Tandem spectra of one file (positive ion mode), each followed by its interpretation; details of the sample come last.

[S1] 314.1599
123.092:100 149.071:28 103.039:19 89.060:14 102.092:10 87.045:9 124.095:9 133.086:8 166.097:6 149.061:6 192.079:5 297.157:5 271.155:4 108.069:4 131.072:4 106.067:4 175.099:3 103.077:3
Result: Ion C16H20N5O2+, likely [M+H]+ of C16H19N5O2; structure open. This ion alone may not settle the call. Estimated probability 0.72. tR 1.6 min.
Peak formulas, by exact mass: 87.045 = C4H7O2+; 102.092 = C5H12NO+; 123.092 = C7H11N2+ loss of C9H9N3O2; 149.061 = C9H9O2+ loss of C7H11N5; 149.071 = C8H9N2O+ loss of C8H11N3O; 166.097 = C8H12N3O+ loss of C8H8N2O; 271.155 = C15H19N4O+ loss of HNCO

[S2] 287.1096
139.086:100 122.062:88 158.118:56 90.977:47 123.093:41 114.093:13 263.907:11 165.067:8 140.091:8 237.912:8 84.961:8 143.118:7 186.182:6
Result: Likely inorganic or metal-containing ion. A better scan would help confirm this. Estimated probability 0.78. tR 1.6 min.

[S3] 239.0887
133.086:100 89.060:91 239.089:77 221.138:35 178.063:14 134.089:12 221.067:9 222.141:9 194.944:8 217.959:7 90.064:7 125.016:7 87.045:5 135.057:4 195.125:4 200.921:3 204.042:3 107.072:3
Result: Tentatively Lactone G (AA-DEG), O=C1CCCCC(=O)OCCOCCO1 (C10H16O5, [M+Na]+). This ion alone may not settle the call. Estimated probability 0.58. tR 1.6 min.
Peak formulas, by exact mass: 87.045 = C4H7O2+ loss of C6H9NaO3; 89.060 = C4H9O2+ loss of C6H7NaO3; 239.089 = C10H16NaO5+ (precursor)

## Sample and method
Species: Homo sapiens
Mass spectrometer: Q Exactive
Study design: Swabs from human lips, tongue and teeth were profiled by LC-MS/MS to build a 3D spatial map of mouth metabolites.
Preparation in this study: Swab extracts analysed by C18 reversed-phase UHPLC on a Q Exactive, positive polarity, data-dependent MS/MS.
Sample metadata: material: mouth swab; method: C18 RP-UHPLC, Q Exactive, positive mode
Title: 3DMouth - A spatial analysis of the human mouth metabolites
